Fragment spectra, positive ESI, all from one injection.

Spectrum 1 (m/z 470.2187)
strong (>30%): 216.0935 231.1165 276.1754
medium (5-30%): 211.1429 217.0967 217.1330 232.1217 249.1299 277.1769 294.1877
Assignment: C26H32NO7+; most likely C26H31NO7 as [M+H]+. No structure assigned. Eluted at 271 s.
Candidates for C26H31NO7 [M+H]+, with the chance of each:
- CN(C)CCC=C1c2ccccc2CC(OC2OC(C(=O)O)C(O)C(O)C2O)c2ccccc21 (in silico) 18%
- C[N+](C)(CCC=C1c2ccccc2CC(O)c2ccccc21)C1OC(C(=O)[O-])C(O)C(O)C1O 9%
- something else 73%
Peak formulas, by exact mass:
- 216.0935 C17H12+•
- 231.1165 C18H15+
- 276.1754 C20H22N+

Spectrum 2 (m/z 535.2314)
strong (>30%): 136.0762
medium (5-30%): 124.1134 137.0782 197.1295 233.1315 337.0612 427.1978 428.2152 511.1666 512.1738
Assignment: Small ions: 136.0762 C8H10NO+. Commonly read as 136.0762 (tyrosine immonium), though other structures fit. No formula scored well. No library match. Eluted at 286 s.

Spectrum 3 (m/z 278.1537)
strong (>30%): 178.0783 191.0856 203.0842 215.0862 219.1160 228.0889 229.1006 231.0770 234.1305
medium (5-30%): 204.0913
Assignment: Best ion formula, uncertain: C19H20NO+. Eluted at 299 s.

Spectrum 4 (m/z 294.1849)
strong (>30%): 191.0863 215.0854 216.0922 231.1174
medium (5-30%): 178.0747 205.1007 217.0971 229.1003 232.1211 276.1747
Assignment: [M+H]+ of C20H23NO; a weak lead is E-10-Hydroxyamitriptyline, CN(C)CCC=C1c2ccccc2CC(O)c2ccccc21 or something close to it. Class: Dibenzocycloheptenes. Eluted at 295 s.
Candidates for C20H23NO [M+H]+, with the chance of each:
- E-10-Hydroxyamitriptyline, CN(C)CCC=C1c2ccccc2CC(O)c2ccccc21 28%
- CN(C)CCCC1(O)C=c2ccccc2=Cc2ccccc21 9%
- CN(C)CCCC1(O)c2ccccc2C=Cc2ccccc21 5%
- something else 58%
Peak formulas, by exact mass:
- 191.0863 C15H11+
- 205.1007 C16H13+ loss of C4H11NO
- 216.0922 C17H12+•
- 231.1174 C18H15+ loss of C2H9NO
- 276.1747 C20H22N+ loss of H2O

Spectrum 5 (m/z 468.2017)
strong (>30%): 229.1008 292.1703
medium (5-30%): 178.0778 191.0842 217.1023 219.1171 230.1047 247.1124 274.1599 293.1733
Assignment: Best ion formula, uncertain: C26H30NO7+. Eluted at 277 s.
Peak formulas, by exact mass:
- 191.0842 C15H11+
- 217.1023 C17H13+
- 219.1171 C17H15+
- 229.1008 C18H13+
- 247.1124 C18H15O+
- 274.1599 C20H20N+
- 292.1703 C20H22NO+

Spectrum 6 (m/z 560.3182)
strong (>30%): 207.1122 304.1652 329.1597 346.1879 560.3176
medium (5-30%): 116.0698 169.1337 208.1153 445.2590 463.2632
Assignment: Small ions: 116.0698 C5H10NO2+. No formula scored well. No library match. Eluted at 293 s.

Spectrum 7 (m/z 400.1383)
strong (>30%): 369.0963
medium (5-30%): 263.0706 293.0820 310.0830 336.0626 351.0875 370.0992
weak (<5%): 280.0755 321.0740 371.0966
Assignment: Probably not a sample metabolite as such: iron adduct ion, FeC14H32O9+. Eluted at 296 s.

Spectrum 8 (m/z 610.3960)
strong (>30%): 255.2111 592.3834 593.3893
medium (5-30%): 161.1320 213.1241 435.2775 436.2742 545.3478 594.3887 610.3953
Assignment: C33H56NO9+; most likely C33H55NO9 as [M+H]+. No structure assigned. Class: Steroids and steroid derivatives. Eluted at 277 s.
Candidates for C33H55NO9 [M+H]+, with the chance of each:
- CC1C2C(CC3C4CCC5CC(OC6OC(CO)C(O)C(O)C6O)CCC5(C)C4CCC32C)OC12NCC(CO)CC2O (in silico) 18%
- something else 82%
Peak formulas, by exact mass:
- 161.1320 C12H17+
- 255.2111 C19H27+
- 545.3478 C32H49O7+ loss of CH7NO2
- 592.3834 C33H54NO8+ loss of H2O
- 610.3953 precursor

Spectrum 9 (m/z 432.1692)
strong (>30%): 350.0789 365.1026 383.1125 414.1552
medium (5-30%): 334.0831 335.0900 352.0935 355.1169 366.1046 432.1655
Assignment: Likely metal adduct ion. Eluted at 275 s.

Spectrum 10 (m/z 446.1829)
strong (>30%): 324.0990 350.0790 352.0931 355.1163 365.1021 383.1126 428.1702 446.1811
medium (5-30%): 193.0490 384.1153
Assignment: Tentatively Narceine, COc1ccc(C(=O)Cc2c(CCN(C)C)cc3c(c2OC)OCO3)c(C(=O)O)c1OC (C23H27NO8, [M+H]+). Eluted at 282 s.
Candidates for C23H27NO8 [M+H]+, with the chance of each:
- Narceine, COc1ccc(C(=O)Cc2c(CCN(C)C)cc3c(c2OC)OCO3)c(C(=O)O)c1OC 68%
- something else 32%
Peak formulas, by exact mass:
- 193.0490 C10H9O4+
- 324.0990 C19H16O5+•
- 350.0790 C20H14O6+•
- 352.0931 C20H16O6+•
- 355.1163 C20H19O6+ loss of C3H9NO2
- 365.1021 C21H17O6+ loss of C2H11NO2
- 383.1126 C21H19O7+ loss of C2H9NO
- 428.1702 C23H26NO7+ loss of H2O
- 446.1811 precursor

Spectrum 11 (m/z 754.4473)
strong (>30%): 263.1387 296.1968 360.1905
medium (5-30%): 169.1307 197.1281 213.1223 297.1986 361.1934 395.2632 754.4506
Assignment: C39H60N7O8+; most likely C39H59N7O8 as [M+H]+. No structure assigned. Class: Polypeptides. Eluted at 298 s.
Candidates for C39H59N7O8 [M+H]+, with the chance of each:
- CC(C)C(N)C(=O)N1CCCC1C(=O)NC(C(=O)NC(C(=O)N1CCCC1C(=O)N1CCCC1C(=O)NC(Cc1ccccc1)C(=O)O)C(C)C)C(C)C (in silico) 12%
- something else 88%
Peak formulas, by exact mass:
- 197.1281 C10H17N2O2+
- 213.1223 C10H17N2O3+
- 263.1387 C14H19N2O3+
- 296.1968 C15H26N3O3+
- 754.4506 precursor

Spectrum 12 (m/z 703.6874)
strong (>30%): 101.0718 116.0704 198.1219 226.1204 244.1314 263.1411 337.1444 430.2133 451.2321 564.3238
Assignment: Small ions: 116.0704 C5H10NO2+, 101.0718 C4H9N2O+. No formula scored well. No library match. Eluted at 287 s.

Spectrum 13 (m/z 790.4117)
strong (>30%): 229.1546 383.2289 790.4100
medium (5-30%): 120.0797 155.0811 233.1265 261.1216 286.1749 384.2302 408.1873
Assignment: Likely CCC(C)C(NC(=O)C1CCCN1C(=O)CNC(=O)C1CCCN1C(=O)C(Cc1ccccc1)NC(=O)C1CCCN1C(=O)C(N)Cc1ccc(O)cc1)C(=O)O or a close isomer (C41H55N7O9, [M+H]+). Eluted at 296 s.
Candidates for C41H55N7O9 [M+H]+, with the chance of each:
- CCC(C)C(NC(=O)C1CCCN1C(=O)CNC(=O)C1CCCN1C(=O)C(Cc1ccccc1)NC(=O)C1CCCN1C(=O)C(N)Cc1ccc(O)cc1)C(=O)O 71%
- something else 29%
Peak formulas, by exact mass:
- 120.0797 C8H10N+
- 155.0811 C7H11N2O2+
- 229.1546 C11H21N2O3+
- 408.1873 C18H26N5O6+
- 790.4100 precursor

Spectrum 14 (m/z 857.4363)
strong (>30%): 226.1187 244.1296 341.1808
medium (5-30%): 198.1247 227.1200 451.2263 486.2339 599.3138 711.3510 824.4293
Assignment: No formula scored well. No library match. Eluted at 292 s.

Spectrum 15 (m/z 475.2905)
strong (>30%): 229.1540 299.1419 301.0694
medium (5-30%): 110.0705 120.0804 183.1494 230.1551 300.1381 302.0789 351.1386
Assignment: C25H39N4O5+; most likely C25H38N4O5 as [M+H]+. No structure assigned. This scan alone may not settle the call. Eluted at 281 s.
Candidates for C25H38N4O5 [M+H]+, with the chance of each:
- CCC(C)C(NC(=O)C1CCCN1C(=O)C(Cc1ccccc1)NC(=O)C(N)C(C)C)C(=O)O (in silico) 11%
- CC(C)CC(NC(=O)C1CCCN1C(=O)C(Cc1ccccc1)NC(=O)C(N)C(C)C)C(=O)O (in silico) 4%
- something else 85%
Peak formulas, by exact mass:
- 110.0705 C5H8N3+
- 120.0804 C8H10N+
- 183.1494 C10H19N2O+
- 229.1540 C11H21N2O3+
- 299.1419 C22H19O+

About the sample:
Listed for the study as a whole: Homo sapiens, Rattus norvegicus
Acquired on: maXis
Preparation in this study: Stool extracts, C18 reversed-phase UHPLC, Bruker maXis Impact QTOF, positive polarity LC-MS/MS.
This injection: material: stool; method: C18 RP-UHPLC, positive mode, Bruker maXis Impact
Study: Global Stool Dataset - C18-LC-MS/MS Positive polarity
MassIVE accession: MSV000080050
